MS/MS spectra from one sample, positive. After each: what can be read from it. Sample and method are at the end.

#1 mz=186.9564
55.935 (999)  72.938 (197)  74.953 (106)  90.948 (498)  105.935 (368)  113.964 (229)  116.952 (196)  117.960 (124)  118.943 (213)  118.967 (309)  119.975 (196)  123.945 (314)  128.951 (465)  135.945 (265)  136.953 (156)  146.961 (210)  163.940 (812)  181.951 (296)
Reads as inorganic or metal-containing ion. Confidence 0.80. Eluted at 3.0 min.

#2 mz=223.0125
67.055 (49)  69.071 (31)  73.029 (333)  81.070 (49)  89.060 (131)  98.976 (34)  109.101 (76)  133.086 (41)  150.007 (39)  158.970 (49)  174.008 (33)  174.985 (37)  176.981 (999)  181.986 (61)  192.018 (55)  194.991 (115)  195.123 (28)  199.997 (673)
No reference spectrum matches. No formula scored well. Small ions: 73.029 C3H5O2+. Eluted at 3.0 min.

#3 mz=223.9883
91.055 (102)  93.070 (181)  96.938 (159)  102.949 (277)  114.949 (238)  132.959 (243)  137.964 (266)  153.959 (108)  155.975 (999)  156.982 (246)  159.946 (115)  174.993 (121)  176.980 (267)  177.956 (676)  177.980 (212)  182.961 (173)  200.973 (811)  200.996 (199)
Reads as inorganic or metal-containing ion. Confidence 0.80. Eluted at 2.9 min.

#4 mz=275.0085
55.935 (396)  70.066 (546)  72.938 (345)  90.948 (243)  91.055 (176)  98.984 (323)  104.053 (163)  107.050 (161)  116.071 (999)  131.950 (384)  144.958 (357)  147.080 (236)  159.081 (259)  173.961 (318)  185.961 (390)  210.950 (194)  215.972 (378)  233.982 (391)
Reads as inorganic or metal-containing ion. Confidence 0.80. Eluted at 2.9 min.

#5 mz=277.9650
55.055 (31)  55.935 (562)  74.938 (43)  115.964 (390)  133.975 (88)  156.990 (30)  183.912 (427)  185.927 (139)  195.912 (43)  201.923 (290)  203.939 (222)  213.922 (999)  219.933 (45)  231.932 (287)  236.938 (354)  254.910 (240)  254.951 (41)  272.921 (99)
Reads as inorganic or metal-containing ion. Confidence 0.80. Eluted at 2.8 min.

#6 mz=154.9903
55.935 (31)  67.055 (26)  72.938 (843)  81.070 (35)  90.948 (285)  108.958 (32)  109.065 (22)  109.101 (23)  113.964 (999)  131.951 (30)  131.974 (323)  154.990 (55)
Reads as inorganic or metal-containing ion. Confidence 0.80. Eluted at 3.0 min.

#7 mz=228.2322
55.935 (25)  57.071 (102)[C4H9+]  60.045 (288)  71.086 (46)[C5H11+]  74.061 (10)  85.102 (13)[C6H13+]  90.948 (13)  105.935 (13)  113.964 (9)  118.943 (8)  123.946 (8)  128.951 (22)  135.945 (10)  146.961 (8)  163.940 (45)  181.951 (17)  186.956 (25)  228.232 (999)[precursor]
Ion formula probably C14H30NO+. Another ion of the same compound would help confirm this. Confidence 0.57. Eluted at 2.8 min.

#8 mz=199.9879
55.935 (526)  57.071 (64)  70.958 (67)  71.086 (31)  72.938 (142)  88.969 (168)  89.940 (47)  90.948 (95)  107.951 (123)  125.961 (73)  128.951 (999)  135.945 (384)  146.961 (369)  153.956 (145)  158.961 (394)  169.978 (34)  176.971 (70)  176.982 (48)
Reads as inorganic or metal-containing ion. Confidence 0.80. Eluted at 3.0 min.

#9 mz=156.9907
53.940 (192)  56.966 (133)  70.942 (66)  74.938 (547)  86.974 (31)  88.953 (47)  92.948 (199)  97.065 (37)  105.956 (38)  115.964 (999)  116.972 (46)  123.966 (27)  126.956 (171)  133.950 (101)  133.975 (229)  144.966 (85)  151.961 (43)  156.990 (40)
Reads as inorganic or metal-containing ion. Confidence 0.80. Eluted at 2.8 min.

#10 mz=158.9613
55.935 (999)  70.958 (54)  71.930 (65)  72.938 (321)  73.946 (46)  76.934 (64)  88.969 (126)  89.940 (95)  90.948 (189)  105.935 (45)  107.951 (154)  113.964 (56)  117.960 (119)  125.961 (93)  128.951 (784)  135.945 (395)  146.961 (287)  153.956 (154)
Reads as inorganic or metal-containing ion. Confidence 0.80. Eluted at 2.9 min.

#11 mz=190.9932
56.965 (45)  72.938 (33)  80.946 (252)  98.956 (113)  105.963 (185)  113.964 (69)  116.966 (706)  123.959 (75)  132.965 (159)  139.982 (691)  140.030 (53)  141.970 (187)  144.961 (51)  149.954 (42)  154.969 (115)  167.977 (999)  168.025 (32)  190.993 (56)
Reads as inorganic or metal-containing ion. Confidence 0.80. Eluted at 2.8 min.

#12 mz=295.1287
67.055 (89)[C5H7+]  80.050 (114)[C5H6N+]  82.066 (236)[C5H8N+]  84.081 (643)[C5H10N+]  94.066 (325)[C6H8N+]  98.097 (104)[C6H12N+]  120.081 (208)[C8H10N+]  130.087 (73)[C6H12NO2+]  133.088 (104)[C9H11N+•]  134.096 (437)[C9H12N+]  138.055 (160)[C7H8NO2+]  146.096 (419)[C10H12N+]  148.112 (999)[C10H14N+]  163.123 (205)[C10H15N2+]  192.102 (439)[C11H14NO2+]  235.108 (77)[C12H15N2O3+ (loss of C2H4O2)]  251.139 (299)[C13H19N2O3+ (loss of CO2)]  295.129 (112)[precursor]
Ion formula probably C14H19N2O5+. Likely class: Carboxylic acids and derivatives. Confidence 0.69. Eluted at 2.9 min.

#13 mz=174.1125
86.097 (999)[C5H12N+ (loss of C3H4O3)]  128.107 (150)[C7H14NO+ (loss of CH2O2)]  132.102 (219)[C6H14NO2+ (loss of C2H2O)]  146.060 (37)
[M+H]+ of C8H15NO3; a weak lead is N-acetyl-l-leucine, CC(=O)NC(CC(C)C)C(=O)O or something close to it. Likely class: Carboxylic acids and derivatives. Confidence 0.63. Eluted at 2.9 min.
Ranked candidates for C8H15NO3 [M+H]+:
  N-acetyl-l-leucine, CC(=O)NC(CC(C)C)C(=O)O (63%)
  N-Acetyl-allo-isoleucine, CCC(C)C(NC(C)=O)C(=O)O (6%)
  N-acetyl-d-norleucine, CCCCC(NC(C)=O)C(=O)O (6%)
  none of these (25%)

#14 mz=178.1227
55.935 (77)  56.936 (29)  56.966 (47)  58.066 (268)[C3H8N+]  59.074 (31)  72.938 (23)  88.022 (50)  90.948 (81)  91.055 (457)[C7H7+ (loss of C4H9NO)]  119.049 (697)[C8H7O+ (loss of C3H9N)]  125.019 (24)  128.951 (30)  129.953 (34)  147.963 (22)  155.029 (22)  172.941 (24)  172.952 (42)  178.123 (999)[precursor]
Ion formula probably C11H16NO+. This spectrum alone may not be enough to confirm it. Confidence 0.77. Eluted at 3.0 min.

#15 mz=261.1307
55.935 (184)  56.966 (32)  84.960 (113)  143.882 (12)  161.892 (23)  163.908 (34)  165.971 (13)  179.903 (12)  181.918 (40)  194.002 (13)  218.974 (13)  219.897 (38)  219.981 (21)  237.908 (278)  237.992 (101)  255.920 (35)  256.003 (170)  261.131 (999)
Ion formula C10H22NaO6+; adduct and structure open. Another ion of the same compound would help confirm this. Eluted at 3.0 min.

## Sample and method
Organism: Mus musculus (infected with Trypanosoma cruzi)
Instrument: Q Exactive
Study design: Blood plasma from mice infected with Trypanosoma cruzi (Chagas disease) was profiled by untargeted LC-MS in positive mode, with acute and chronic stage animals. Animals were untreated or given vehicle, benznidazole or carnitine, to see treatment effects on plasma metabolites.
Material: blood plasma
Treatment: untreated
Extract: methanol (100%)
Method: polar C18, positive mode, Q Exactive
Dataset: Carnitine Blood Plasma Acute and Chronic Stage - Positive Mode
